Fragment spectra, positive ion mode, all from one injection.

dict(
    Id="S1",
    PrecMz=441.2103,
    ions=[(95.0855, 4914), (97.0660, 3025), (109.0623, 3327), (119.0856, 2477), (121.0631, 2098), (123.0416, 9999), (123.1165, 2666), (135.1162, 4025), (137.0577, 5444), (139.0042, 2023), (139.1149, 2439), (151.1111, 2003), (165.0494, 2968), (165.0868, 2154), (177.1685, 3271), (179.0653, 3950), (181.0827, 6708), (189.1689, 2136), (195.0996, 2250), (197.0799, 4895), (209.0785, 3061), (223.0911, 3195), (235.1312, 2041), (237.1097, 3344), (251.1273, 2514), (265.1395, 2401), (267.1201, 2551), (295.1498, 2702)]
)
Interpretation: Fragments with one fitting formula: 135.1162 C10H15+, 123.1165 C9H15+, 119.0856 C9H11+, 95.0855 C7H11+. No formula scored well. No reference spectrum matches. Retention 7.9 min.

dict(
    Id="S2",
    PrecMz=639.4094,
    ions=[(97.0619, 72, "C4H10NaO+"), (121.0627, 109, "C6H10NaO+"), (123.0416, 262), (139.0049, 75), (181.0829, 135, "C8H14NaO3+"), (191.0682, 114, "C9H12NaO3+"), (193.0848, 177, "C11H13O3+"), (195.1022, 107, "C11H15O3+"), (197.0782, 130, "C8H14NaO4+"), (209.0771, 199), (237.1103, 239, "C11H18NaO4+"), (251.1280, 131, "C14H19O4+"), (253.1088, 123), (255.1178, 70, "C20H15+"), (267.1192, 128, "C12H20NaO5+"), (277.1051, 68), (283.1169, 74, "C14H19O6+"), (295.1162, 181), (309.1611, 70), (311.1500, 116, "C16H23O6+"), (313.1569, 65), (319.1228, 64), (321.1663, 84, "C16H26NaO5+"), (323.1461, 153, "C15H24NaO6+"), (351.1832, 99), (363.1782, 67, "C18H28NaO6+"), (419.1833, 68), (639.4084, 9999, "precursor")]
)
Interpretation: Tentatively Nonoxynol-9, CCCCCCCCCc1ccc(OCCOCCOCCOCCOCCOCCOCCOCCOCCO)cc1 or a related isomer (C33H60O10, [M+Na]+). Another ion of the same compound would help confirm this. Estimated probability 0.65. Retention 7.5 min.

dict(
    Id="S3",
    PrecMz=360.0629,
    ions=[(123.0422, 225), (224.0403, 6991, "C13H8N2S+•"), (225.0448, 1550), (226.0390, 538), (237.0493, 264), (257.0198, 4775, "C13H9N2S2+ (C7H5N lost)"), (258.0208, 818), (259.0171, 608), (358.3654, 528), (360.0630, 9999, "precursor")]
)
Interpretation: Tentative composition C20H14N3S2+. Estimated probability 0.58. Retention 8.0 min.

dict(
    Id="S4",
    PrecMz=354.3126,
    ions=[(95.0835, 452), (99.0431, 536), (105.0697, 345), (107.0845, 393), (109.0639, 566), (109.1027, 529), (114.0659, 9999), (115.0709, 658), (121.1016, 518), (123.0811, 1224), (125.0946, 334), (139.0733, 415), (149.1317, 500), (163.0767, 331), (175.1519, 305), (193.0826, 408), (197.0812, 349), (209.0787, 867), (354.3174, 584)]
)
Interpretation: Fragments with one fitting formula: 121.1016 C9H13+, 114.0659 C4H8N3O+. Tentative formulas, best first: C20H40N3O2+, score 0.14. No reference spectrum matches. Retention 7.4 min.

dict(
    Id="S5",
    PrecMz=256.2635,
    ions=[(81.0719, 175), (86.0592, 157, "C4H8NO+ (C12H26 lost)"), (88.0760, 1161, "C4H10NO+ (C12H24 lost)"), (97.0664, 141), (97.1007, 143, "C7H13+ (C9H21NO lost)"), (98.0675, 152), (99.0441, 136), (102.0902, 987, "C5H12NO+ (C11H22 lost)"), (107.0845, 175, "C8H11+ (C8H23NO lost)"), (109.1005, 314, "C8H13+ (C8H21NO lost)"), (113.0602, 150), (116.1061, 655, "C6H14NO+ (C10H20 lost)"), (117.0689, 157), (119.0862, 170), (121.1000, 182, "C9H13+ (C7H21NO lost)"), (122.0693, 157), (137.0962, 725), (138.0986, 159), (139.0758, 155), (144.1377, 211, "C8H18NO+ (C8H16 lost)"), (175.1099, 189), (186.1842, 166, "C11H24NO+ (C5H10 lost)"), (214.2193, 138), (256.2630, 9999, "precursor")]
)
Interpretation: Likely formula C16H33NO ([M+H]+, ion C16H34NO+). Estimated probability 0.83. Retention 8.3 min.

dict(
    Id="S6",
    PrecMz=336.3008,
    ions=[(70.0650, 161, "C4H8N+"), (97.0641, 115, "C6H9O+"), (109.1032, 89), (111.0457, 116), (121.1014, 113, "C9H13+"), (123.0803, 131), (124.0502, 138, "C5H6N3O+"), (126.0659, 1024, "C5H8N3O+"), (127.0688, 135), (135.1155, 107), (137.0944, 105), (139.0047, 149), (139.0736, 1434, "C6H9N3O+•"), (140.0793, 339), (149.1335, 84), (163.0775, 91), (166.9882, 94), (179.0690, 119), (181.0830, 115), (193.0839, 88), (209.0779, 125), (235.1308, 111), (266.2845, 654, "C18H36N+ (C2H2N2O lost)"), (267.2886, 170), (277.1057, 124), (277.1397, 112), (308.3048, 386, "C19H38N3+ (CO lost)"), (336.3010, 9999, "precursor")]
)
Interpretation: Likely formula C20H37N3O ([M+H]+, ion C20H38N3O+). Estimated probability 0.72. Retention 7.8 min.

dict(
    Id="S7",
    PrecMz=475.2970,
    ions=[(123.0414, 788), (123.0801, 601), (137.0564, 437), (197.0762, 306), (237.1083, 306), (251.0465, 9291, "C12H12O4P+"), (252.0508, 1431), (253.0530, 437), (269.0552, 523), (307.1098, 9999, "C16H20O4P+ (C12H24 lost)"), (308.1125, 1953), (363.1719, 8168, "C20H28O4P+ (C8H16 lost)"), (364.1746, 2314), (365.1801, 320), (419.2359, 402, "C24H36O4P+ (C4H8 lost)")]
)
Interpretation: Likely formula C28H43O4P ([M+H]+, ion C28H44O4P+). Likely class: Organic phosphoric acids and derivatives. Estimated probability 0.88. Retention 8.3 min.
Candidates for C28H43O4P [M+H]+, with the chance of each: bis(2,4-ditert-butylphenyl) hydrogen phosphate, CC(C)(C)c1ccc(OP(=O)(O)Oc2ccc(C(C)(C)C)cc2C(C)(C)C)c(C(C)(C)C)c1: 0.30; bis(2,6-ditert-butylphenyl) hydrogen phosphate, CC(C)(C)c1cccc(C(C)(C)C)c1OP(=O)(O)Oc1c(C(C)(C)C)cccc1C(C)(C)C: 0.07; CC(C)(C)CC(C)(C)c1ccc(OP(=O)(O)Oc2ccc(C(C)(C)CC(C)(C)C)cc2)cc1: 0.04; bis(3,5-ditert-butylphenyl) hydrogen phosphate, CC(C)(C)c1cc(OP(=O)(O)Oc2cc(C(C)(C)C)cc(C(C)(C)C)c2)cc(C(C)(C)C)c1: 0.03; something else: 0.56

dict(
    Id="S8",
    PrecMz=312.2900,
    ions=[(81.0694, 788, "C6H9+"), (85.0983, 368), (88.0756, 9999, "C4H10NO+"), (89.0778, 500), (93.0684, 397), (95.0860, 2983, "C7H11+"), (97.0672, 732), (109.1001, 1161, "C8H13+"), (121.0624, 689), (123.0429, 1355), (123.0808, 1388), (123.1161, 1006, "C9H15+ (C10H23NO2 lost)"), (125.0975, 411), (137.0952, 770, "C9H13O+ (C10H25NO lost)"), (147.1163, 708, "C11H15+ (C8H23NO2 lost)"), (151.1451, 382), (161.1324, 458, "C12H17+ (C7H21NO2 lost)"), (163.1168, 519), (164.0791, 472), (177.0895, 765), (179.0681, 458), (181.0840, 1539), (193.0843, 387), (207.0969, 439), (221.1132, 406), (225.2176, 472), (237.1105, 873), (312.2885, 8329, "precursor")]
)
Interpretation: Ion formula C19H38NO2+; adduct and structure open. A better scan would help confirm this. Estimated probability 0.97. Retention 8.5 min.

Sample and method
Source given for the study: food metagenome
MS platform: maXis
Preparation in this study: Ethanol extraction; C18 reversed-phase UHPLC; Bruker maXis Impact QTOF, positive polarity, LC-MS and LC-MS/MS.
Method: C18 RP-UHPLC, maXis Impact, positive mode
Extract: ethanol
Material: food
Setting: Amazon food
Food: Sweted meat empanada
Study: UrbanizationGradient Foods
MassIVE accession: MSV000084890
